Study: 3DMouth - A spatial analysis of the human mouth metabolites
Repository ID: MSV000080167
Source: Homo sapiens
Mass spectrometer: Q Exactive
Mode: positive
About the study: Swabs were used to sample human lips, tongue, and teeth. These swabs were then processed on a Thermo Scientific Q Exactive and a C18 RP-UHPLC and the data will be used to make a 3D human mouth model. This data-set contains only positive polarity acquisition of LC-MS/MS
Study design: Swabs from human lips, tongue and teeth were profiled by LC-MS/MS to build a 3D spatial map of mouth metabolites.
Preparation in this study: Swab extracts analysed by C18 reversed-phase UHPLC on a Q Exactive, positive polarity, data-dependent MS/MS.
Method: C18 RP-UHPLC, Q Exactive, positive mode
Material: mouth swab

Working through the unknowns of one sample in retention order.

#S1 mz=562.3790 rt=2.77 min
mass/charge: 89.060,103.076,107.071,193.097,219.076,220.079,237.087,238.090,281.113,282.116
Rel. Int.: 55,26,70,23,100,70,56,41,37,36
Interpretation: Low-mass fragments fit 107.071 C4H11O3+, 89.060 C4H9O2+.

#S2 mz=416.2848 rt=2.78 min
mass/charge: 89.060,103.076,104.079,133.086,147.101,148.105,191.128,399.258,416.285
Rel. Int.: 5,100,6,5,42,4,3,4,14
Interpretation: Likely COCCOCCOCCOCCOCCOCCOCCOCCOC (C18H38O9, [M+NH4]+).
Possible structures for C18H38O9 [M+NH4]+ (probability): 0.79 COCCOCCOCCOCCOCCOCCOCCOCCOC | 0.21 something else

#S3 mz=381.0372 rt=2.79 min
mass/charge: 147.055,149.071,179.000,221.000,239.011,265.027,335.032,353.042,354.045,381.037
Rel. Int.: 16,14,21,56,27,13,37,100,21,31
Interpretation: Likely metal adduct ion.

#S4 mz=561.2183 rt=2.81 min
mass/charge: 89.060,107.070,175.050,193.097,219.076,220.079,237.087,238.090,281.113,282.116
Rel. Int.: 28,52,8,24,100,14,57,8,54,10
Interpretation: Possibly a dimer of the ion at 281.113. Low-mass fragments fit 107.070 C4H11O3+, 89.060 C4H9O2+.

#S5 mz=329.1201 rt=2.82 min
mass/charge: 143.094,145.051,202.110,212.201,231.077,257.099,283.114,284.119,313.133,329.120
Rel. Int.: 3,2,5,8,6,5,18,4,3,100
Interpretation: Precursor loses CH2O2 to 283.114.

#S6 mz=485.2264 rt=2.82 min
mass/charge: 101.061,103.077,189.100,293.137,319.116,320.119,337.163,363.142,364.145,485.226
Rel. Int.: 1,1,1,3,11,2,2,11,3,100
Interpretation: C25H30N6NaO3+; most likely C25H30N6O3 as [M+Na]+. No structure assigned.

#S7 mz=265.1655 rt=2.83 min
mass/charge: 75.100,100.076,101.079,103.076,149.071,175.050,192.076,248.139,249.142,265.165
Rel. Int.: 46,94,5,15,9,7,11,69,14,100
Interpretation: Precursor loses NH3 to 248.139. C13H21N4O2+; most likely C13H20N4O2 as [M+H]+. No structure assigned.

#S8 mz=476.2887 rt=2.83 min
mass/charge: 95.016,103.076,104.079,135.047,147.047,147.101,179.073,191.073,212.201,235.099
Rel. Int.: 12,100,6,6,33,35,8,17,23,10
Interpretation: Ion formula probably C20H46NO9S+.

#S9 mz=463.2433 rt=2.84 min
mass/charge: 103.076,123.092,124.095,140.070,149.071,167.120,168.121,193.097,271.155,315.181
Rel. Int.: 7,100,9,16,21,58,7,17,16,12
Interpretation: C25H31N6O3+; most likely C25H30N6O3 as [M+H]+. No structure assigned.

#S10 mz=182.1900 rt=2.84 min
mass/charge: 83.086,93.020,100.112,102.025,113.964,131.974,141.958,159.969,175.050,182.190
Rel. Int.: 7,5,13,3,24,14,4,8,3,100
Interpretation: Ion formula C12H24N+; adduct and structure open. A better scan would help confirm this.

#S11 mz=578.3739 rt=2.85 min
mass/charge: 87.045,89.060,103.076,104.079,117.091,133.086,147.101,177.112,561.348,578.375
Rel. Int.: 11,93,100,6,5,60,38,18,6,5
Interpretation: Likely COCCOCCOCCOCCOCCOCCOCCOCCOCCOCCOCCOCCO (C25H52O13, [M+NH4]+).
Possible structures for C25H52O13 [M+NH4]+ (probability): 0.70 COCCOCCOCCOCCOCCOCCOCCOCCOCCOCCOCCOCCO | 0.30 something else

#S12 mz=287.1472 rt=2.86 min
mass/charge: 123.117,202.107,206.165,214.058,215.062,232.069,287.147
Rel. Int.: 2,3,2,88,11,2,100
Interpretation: Ion formula probably C13H20N4NaO2+. Another ion of the same compound would help confirm this.

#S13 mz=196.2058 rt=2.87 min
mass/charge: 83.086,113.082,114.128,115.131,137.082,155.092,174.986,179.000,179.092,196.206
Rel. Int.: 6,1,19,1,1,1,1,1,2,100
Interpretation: Likely N,N-Dicyclohexylmethylamine, CN(C1CCCCC1)C1CCCCC1 (C13H25N, [M+H]+).
Possible structures for C13H25N [M+H]+ (probability): 0.71 N,N-Dicyclohexylmethylamine, CN(C1CCCCC1)C1CCCCC1 | 0.08 N-hept-6-enylcyclohexanamine, C=CCCCCCNC1CCCCC1 | 0.21 something else

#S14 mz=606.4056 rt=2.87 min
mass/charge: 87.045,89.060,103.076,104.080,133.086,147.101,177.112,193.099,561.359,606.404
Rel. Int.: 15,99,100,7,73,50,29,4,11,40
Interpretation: C27H60NO13+; most likely C27H56O13 as [M+NH4]+. No structure assigned. Class: Organooxygen compounds.
Possible structures for C27H56O13 [M+NH4]+ (probability): 0.40 CCOCCOCCOCCOCCOCCOCCOCCOCCOCCOCCOCCOCCOC | 0.06 CCCOCCOCCOCCOCCOCCOCCOCCOCCOCCOCCOCCOCCO | 0.54 something else

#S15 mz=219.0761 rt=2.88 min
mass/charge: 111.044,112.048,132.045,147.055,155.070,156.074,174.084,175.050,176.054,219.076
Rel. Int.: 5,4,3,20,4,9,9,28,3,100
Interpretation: Ion formula probably C11H11N2O3+.

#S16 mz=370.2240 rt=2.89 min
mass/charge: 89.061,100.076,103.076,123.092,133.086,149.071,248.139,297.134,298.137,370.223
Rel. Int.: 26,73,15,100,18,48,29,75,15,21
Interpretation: C20H28N5O2+; most likely C20H27N5O2 as [M+H]+. No structure assigned.

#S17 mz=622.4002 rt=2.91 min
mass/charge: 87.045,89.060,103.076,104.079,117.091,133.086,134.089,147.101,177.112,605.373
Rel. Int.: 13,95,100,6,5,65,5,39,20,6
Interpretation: [M+NH4]+ of C27H56O14; best candidate, uncertain: COCCOCCOCCOCCOCCOCCOCCOCCOCCOCCOCCOCCOCCO. Class: Organooxygen compounds.
Possible structures for C27H56O14 [M+NH4]+ (probability): 0.65 COCCOCCOCCOCCOCCOCCOCCOCCOCCOCCOCCOCCOCCO | 0.35 something else

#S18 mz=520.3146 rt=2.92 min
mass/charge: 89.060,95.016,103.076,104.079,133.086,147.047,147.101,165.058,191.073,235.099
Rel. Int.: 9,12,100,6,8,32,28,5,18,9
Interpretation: Ion formula probably C22H50NO10S+.

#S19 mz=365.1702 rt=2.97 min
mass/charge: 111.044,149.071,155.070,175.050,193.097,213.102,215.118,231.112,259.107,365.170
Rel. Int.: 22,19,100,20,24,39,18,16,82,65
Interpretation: C18H25N2O6+; most likely C18H24N2O6 as [M+H]+. No structure assigned.

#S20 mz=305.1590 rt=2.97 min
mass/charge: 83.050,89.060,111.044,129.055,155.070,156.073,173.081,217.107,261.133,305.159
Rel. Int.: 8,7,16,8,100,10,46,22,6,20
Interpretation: C14H25O7+; most likely C14H24O7 as [M+H]+. No structure assigned.
Possible structures (probability): 0.37 1,4,7,10,13-pentaoxacyclononadecane-14,19-dione, O=C1CCCCC(=O)OCCOCCOCCOCCO1 as [M+H]+ | 0.08 bis[2-(2-hydroxyethoxy)ethyl] hexanedioate, O=C(CCCCC(=O)OCCOCCO)OCCOCCO as [M+H-H2O]+ | 0.55 something else

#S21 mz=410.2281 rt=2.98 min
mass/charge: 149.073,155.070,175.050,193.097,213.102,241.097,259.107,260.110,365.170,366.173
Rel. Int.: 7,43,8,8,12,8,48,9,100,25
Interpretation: Precursor loses C2H7N to 365.170. Ion formula probably C20H32N3O6+.

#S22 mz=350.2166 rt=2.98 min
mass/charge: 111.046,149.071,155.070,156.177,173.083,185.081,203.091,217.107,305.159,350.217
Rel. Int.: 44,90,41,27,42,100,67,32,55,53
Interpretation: Precursor loses C2H7N to 305.159. Low-mass fragments fit 111.046 C6H7O2+.

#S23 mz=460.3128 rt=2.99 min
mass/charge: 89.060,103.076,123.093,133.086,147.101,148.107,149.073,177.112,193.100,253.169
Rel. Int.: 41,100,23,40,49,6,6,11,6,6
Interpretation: [M+NH4]+ of C20H42O10; best candidate, uncertain: COCCOCCOCCOCCOCCOCCOCCOCCOCCOC. Class: Organooxygen compounds.
Possible structures for C20H42O10 [M+NH4]+ (probability): 0.65 COCCOCCOCCOCCOCCOCCOCCOCCOCCOC | 0.35 something else

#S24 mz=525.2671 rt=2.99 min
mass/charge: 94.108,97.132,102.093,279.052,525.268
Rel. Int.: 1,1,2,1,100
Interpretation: Ion formula C22H46KO11+; adduct and structure open. Another ion of the same compound would help confirm this.

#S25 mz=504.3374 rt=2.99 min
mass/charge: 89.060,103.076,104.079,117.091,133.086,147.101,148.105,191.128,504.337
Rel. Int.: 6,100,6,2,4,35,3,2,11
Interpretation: [M+NH4]+ of C22H46O11; best candidate, uncertain: COCCOCCOCCOCCOCCOCCOCCOCCOCCOCCOC.
Possible structures for C22H46O11 [M+NH4]+ (probability): 0.61 COCCOCCOCCOCCOCCOCCOCCOCCOCCOCCOC | 0.39 something else

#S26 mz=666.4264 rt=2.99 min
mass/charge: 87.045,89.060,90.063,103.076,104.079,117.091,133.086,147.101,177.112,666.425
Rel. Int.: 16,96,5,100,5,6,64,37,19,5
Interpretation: Likely COCCOCCOCCOCCOCCOCCOCCOCCOCCOCCOCCOCCOCCOCCO (C29H60O15, [M+NH4]+). Class: Organooxygen compounds.
Possible structures for C29H60O15 [M+NH4]+ (probability): 0.72 COCCOCCOCCOCCOCCOCCOCCOCCOCCOCCOCCOCCOCCOCCO | 0.28 something else

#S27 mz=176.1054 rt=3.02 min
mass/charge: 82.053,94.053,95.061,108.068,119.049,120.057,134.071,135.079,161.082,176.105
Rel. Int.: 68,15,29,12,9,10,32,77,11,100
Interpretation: Not annotated.

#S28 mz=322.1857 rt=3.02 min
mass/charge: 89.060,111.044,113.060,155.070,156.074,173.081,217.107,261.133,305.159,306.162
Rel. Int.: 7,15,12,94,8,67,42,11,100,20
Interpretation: Precursor loses NH3 to 305.159. [M+NH4]+ of C14H24O7; best candidate, uncertain: 1,4,7,10,13-pentaoxacyclononadecane-14,19-dione, O=C1CCCCC(=O)OCCOCCOCCOCCO1.
Possible structures for C14H24O7 [M+NH4]+ (probability): 0.52 1,4,7,10,13-pentaoxacyclononadecane-14,19-dione, O=C1CCCCC(=O)OCCOCCOCCOCCO1 | 0.48 something else

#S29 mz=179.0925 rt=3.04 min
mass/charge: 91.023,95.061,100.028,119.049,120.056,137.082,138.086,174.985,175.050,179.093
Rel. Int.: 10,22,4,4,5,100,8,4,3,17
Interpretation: Precursor loses C2H2O to 137.082. C8H11N4O+; most likely C8H10N4O as [M+H]+. No structure assigned.

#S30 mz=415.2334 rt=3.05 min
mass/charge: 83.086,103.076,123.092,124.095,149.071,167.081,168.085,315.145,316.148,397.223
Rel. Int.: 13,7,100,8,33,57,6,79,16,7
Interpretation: Ion formula probably C22H31N4O4+.

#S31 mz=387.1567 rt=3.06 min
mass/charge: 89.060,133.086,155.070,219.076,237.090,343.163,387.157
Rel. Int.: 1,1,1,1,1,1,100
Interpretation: Ion formula probably C18H24N2NaO6+. Another ion of the same compound would help confirm this.

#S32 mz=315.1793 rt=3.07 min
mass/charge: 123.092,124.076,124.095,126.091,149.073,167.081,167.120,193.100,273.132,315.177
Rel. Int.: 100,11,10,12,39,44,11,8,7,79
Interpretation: Ion formula C14H28NaO6+; adduct and structure open. Another ion of the same compound would help confirm this. Much of the strong signal is not assigned to this ion.

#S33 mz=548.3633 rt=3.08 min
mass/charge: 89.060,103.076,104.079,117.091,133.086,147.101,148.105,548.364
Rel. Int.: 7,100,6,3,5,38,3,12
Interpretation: [M+NH4]+ of C24H50O12; best candidate, uncertain: COCCOCCOCCOCCOCCOCCOCCOCCOCCOCCOCCOC.
Possible structures for C24H50O12 [M+NH4]+ (probability): 0.56 COCCOCCOCCOCCOCCOCCOCCOCCOCCOCCOCCOC | 0.44 something else

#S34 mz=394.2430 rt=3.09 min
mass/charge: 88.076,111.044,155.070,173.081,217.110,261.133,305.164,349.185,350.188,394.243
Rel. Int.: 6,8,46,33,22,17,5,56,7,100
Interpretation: Precursor loses C2H7N to 349.185. Ion formula probably C18H36NO8+. A better scan would help confirm this.
